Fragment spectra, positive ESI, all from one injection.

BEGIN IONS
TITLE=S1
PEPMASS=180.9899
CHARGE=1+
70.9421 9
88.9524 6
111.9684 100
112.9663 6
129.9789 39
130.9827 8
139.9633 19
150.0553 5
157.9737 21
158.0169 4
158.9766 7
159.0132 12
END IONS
Likely inorganic or metal-containing ion. (p = 0.80). Retention time: 26 s.

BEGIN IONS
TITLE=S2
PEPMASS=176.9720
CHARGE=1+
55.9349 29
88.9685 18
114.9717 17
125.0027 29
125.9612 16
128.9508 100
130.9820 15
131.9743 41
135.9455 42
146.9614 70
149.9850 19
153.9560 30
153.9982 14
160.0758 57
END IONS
Likely inorganic or metal-containing ion. (p = 0.80). Retention time: 26 s.

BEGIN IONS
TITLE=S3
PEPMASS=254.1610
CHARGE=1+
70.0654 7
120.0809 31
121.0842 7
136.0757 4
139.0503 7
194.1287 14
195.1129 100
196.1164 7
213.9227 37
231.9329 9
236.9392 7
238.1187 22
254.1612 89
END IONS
[M+H]+ of C11H19N5O2; a weak lead is Verpacamide A, NC(N)=NCCCC1NC(=O)C2CCCN2C1=O or something close to it. (p = 0.53). Retention time: 27 s.
Ranked candidates for C11H19N5O2 [M+H]+: Verpacamide A, NC(N)=NCCCC1NC(=O)C2CCCN2C1=O 53%; none of these 47%
Annotated peaks: 70.0654 = C4H8N+; 120.0809 = C8H10N+; 136.0757 = C8H10NO+; 139.0503 = C6H7N2O2+; 194.1287 = C10H16N3O+ (CH4N2O lost); 195.1129 = C10H15N2O2+ (CH5N3 lost); 254.1612 = precursor

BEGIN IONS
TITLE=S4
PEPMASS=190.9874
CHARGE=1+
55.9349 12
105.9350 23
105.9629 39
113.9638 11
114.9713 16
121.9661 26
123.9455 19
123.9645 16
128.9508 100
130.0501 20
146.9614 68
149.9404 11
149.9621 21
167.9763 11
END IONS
Likely inorganic or metal-containing ion. (p = 0.80). Retention time: 27 s.

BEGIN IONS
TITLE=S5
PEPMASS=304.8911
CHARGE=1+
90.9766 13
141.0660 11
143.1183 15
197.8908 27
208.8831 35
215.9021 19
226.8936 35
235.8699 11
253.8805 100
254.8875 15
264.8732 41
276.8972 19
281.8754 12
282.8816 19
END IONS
Likely inorganic or metal-containing ion. (p = 0.80). Retention time: 27 s.

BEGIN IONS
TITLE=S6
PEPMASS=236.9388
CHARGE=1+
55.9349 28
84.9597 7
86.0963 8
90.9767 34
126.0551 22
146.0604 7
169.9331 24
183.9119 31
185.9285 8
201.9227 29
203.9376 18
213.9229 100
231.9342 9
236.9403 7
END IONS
Likely inorganic or metal-containing ion. (p = 0.80). Retention time: 28 s.

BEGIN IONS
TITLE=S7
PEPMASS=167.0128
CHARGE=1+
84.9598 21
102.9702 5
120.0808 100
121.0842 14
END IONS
Reads as calcium adduct ion (CaC5H7N2O2+). A better scan would help confirm this. (p = 0.84). Retention time: 28 s.

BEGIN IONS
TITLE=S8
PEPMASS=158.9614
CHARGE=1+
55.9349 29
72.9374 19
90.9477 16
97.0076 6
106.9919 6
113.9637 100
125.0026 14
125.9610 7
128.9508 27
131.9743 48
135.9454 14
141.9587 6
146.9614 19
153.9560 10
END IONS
Likely inorganic or metal-containing ion. (p = 0.80). Retention time: 29 s.

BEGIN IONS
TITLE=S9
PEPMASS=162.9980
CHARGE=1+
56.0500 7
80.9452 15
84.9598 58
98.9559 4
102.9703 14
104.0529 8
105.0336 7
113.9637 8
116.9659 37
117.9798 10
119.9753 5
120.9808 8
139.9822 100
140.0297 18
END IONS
Likely inorganic or metal-containing ion. A better scan would help confirm this. (p = 0.78). Retention time: 29 s.

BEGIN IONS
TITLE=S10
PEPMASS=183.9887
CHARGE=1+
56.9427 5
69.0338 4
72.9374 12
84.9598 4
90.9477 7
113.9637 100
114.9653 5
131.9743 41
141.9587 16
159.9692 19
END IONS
Likely inorganic or metal-containing ion. (p = 0.80). Retention time: 30 s.

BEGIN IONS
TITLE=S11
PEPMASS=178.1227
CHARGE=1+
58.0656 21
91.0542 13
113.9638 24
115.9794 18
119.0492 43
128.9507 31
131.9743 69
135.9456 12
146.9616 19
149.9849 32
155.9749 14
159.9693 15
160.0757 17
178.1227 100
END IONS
Likely formula C11H16NO ([M]+, ion C11H16NO+). Some main peaks are unassigned, so the spectrum may be mixed. Retention time: 30 s.

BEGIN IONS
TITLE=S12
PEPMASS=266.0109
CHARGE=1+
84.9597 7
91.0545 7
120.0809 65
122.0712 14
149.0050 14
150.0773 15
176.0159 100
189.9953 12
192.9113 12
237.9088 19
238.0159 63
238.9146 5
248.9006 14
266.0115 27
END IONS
Reads as iron adduct ion (FeC10H12NO4+). A better scan would help confirm this. (p = 0.72). Retention time: 31 s.

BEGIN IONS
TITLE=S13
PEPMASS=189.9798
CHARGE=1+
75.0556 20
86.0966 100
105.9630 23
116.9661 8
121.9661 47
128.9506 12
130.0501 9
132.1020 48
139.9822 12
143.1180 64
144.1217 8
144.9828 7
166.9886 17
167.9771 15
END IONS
Likely inorganic or metal-containing ion. A better scan would help confirm this. (p = 0.78). Retention time: 31 s.

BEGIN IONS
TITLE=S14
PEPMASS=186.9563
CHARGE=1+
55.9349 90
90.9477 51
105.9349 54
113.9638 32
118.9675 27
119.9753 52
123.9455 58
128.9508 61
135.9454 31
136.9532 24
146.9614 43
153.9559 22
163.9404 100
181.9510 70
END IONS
Likely inorganic or metal-containing ion. (p = 0.80). Retention time: 32 s.

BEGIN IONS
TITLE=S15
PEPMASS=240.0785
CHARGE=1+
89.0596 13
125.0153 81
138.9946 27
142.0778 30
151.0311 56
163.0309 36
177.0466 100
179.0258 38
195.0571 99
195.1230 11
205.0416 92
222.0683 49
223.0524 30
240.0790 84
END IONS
[M+H]+ of C12H14ClNO2, probably Hydroxynorketamine, NC1(c2ccccc2Cl)CCCC(O)C1=O. Likely class: Benzene and substituted derivatives. (p = 0.71). Retention time: 32 s.
Ranked candidates for C12H14ClNO2 [M+H]+: Hydroxynorketamine, NC1(c2ccccc2Cl)CCCC(O)C1=O 71%; 2-amino-2-(2-chlorophenyl)-5-hydroxycyclohexan-1-one, NC1(c2ccccc2Cl)CCC(O)CC1=O 5%; none of these 24%
Annotated peaks: 125.0153 = C7H6Cl+ chlorobenzyl; 138.9946 = C7H4ClO+; 142.0778 = C11H10+•; 151.0311 = C9H8Cl+ (C3H7NO2 lost); 163.0309 = C10H8Cl+ (C2H7NO2 lost); 177.0466 = C11H10Cl+ (CH5NO2 lost); 179.0258 = C10H8ClO+ (C2H7NO lost); 195.0571 = C11H12ClO+ (CH3NO lost); 205.0416 = C12H10ClO+ (H2O + NH3 lost); 222.0683 = C12H13ClNO+ (H2O lost); 223.0524 = C12H12ClO2+ (NH3 lost); 240.0790 = precursor

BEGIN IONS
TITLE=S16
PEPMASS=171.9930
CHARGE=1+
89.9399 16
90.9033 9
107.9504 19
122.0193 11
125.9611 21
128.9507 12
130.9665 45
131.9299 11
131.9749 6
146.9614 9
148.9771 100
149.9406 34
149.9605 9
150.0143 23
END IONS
Likely inorganic or metal-containing ion. (p = 0.80). Retention time: 32 s.

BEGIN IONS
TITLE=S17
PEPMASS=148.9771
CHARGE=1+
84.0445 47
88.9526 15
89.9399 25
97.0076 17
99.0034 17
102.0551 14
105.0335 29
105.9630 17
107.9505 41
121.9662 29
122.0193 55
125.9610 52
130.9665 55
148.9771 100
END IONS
Reads as iron adduct ion (FeC2H7NO3+). (p = 0.97). Retention time: 32 s.

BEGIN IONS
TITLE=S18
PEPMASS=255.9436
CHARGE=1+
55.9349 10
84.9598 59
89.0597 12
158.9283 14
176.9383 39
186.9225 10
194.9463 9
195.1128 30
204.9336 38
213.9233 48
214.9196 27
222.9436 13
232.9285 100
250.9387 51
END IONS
Likely inorganic or metal-containing ion. (p = 0.80). Retention time: 34 s.

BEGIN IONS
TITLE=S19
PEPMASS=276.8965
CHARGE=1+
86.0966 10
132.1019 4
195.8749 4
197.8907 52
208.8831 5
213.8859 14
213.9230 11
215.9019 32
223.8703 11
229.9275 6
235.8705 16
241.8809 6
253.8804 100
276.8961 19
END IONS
Likely inorganic or metal-containing ion. (p = 0.80). Retention time: 34 s.

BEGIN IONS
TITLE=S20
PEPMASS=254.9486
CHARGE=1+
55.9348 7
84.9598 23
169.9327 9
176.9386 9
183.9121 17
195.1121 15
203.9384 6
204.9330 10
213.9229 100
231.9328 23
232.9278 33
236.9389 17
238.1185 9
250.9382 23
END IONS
Likely inorganic or metal-containing ion. (p = 0.80). Retention time: 35 s.

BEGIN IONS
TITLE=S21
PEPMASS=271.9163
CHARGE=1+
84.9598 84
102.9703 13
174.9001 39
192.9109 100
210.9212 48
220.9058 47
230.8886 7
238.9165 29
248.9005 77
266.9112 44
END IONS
Likely inorganic or metal-containing ion. (p = 0.80). Retention time: 36 s.

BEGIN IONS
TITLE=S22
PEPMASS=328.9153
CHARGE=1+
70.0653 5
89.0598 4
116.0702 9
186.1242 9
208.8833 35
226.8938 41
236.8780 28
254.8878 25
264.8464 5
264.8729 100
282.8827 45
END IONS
Likely inorganic or metal-containing ion. (p = 0.80). Retention time: 36 s.

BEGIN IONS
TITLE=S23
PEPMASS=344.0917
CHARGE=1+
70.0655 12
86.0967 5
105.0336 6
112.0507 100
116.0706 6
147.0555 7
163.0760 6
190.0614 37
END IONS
Tentative formulas, best first: C13H18N3O6S+ 0.35. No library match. Retention time: 37 s.

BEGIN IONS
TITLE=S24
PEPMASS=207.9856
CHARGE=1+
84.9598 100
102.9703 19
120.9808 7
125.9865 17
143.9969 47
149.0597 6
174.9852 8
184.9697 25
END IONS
Likely inorganic or metal-containing ion. (p = 0.80). Retention time: 38 s.

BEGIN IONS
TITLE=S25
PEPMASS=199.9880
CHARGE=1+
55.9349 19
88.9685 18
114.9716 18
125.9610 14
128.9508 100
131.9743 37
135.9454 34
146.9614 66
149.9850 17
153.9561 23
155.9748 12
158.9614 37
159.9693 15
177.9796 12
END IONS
Likely inorganic or metal-containing ion. (p = 0.80). Retention time: 38 s.

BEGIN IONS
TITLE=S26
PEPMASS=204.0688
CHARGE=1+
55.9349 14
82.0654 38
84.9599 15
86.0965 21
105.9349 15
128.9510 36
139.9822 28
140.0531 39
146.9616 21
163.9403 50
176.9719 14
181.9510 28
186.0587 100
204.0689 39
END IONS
Ion formula probably C8H14NO3S+. The call may need more than this one scan. Retention time: 40 s.

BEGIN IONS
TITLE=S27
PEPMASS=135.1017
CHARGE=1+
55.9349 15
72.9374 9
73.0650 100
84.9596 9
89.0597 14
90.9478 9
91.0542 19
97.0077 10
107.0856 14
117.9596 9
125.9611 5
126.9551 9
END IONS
[M+H]+ of C6H14O3; a weak lead is 2-(2-Ethoxyethoxy)ethanol, CCOCCOCCO or something close to it. Likely class: Organooxygen compounds. (p = 0.52). Retention time: 41 s.
Ranked candidates for C6H14O3 [M+H]+: 2-(2-Ethoxyethoxy)ethanol, CCOCCOCCO 46%; none of these 54%
Annotated peaks: 73.0650 = C4H9O+ (C2H6O2 lost); 89.0597 = C4H9O2+ (C2H6O lost)

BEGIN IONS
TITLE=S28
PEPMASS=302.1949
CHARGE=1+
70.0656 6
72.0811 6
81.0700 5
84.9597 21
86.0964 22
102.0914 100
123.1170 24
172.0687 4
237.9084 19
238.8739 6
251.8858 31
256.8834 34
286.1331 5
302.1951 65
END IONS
Ion formula probably C15H28NO5+. A better scan would help confirm this. (p = 0.68). Retention time: 41 s.
Ranked candidates for C15H27NO5 [M+H]+: CC1(C)CC(OC(=O)CCC(=O)O)CC(C)(C)N1CCO 11%; CCON1C(C)(C)CC(OC(=O)CCC(=O)O)CC1(C)C 3%; none of these 86%
Annotated peaks: 70.0656 = C4H8N+; 72.0811 = C4H10N+; 81.0700 = C6H9+; 86.0964 = C5H12N+; 102.0914 = C5H12NO+; 123.1170 = C9H15+; 302.1951 = precursor

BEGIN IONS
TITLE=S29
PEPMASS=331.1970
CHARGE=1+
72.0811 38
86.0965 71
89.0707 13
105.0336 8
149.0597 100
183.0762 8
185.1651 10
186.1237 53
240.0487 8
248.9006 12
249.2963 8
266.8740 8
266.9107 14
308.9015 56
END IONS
Likely formula C14H26N4O5 ([M+H]+, ion C14H27N4O5+). A better scan would help confirm this. (p = 0.80). Retention time: 42 s.
Ranked candidates for C14H26N4O5 [M+H]+: Asn-Val-Val, CC(C)C(NC(=O)C(NC(=O)C(N)CC(N)=O)C(C)C)C(=O)O 27%; none of these 73%
Annotated peaks: 72.0811 = C4H10N+; 86.0965 = C5H12N+; 89.0707 = C3H9N2O+; 105.0336 = C7H5O+; 149.0597 = C9H9O2+; 183.0762 = C8H11N2O3+; 185.1651 = C10H21N2O+; 186.1237 = C8H16N3O2+

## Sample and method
Organism or sample type: Mus musculus
Mass spectrometer: Q Exactive
Preparation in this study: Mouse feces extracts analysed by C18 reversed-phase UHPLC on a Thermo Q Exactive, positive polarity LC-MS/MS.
This injection: genotype: wild type; medium: high-fat diet; material: feces
Dataset: SEED - Fpr1
Repository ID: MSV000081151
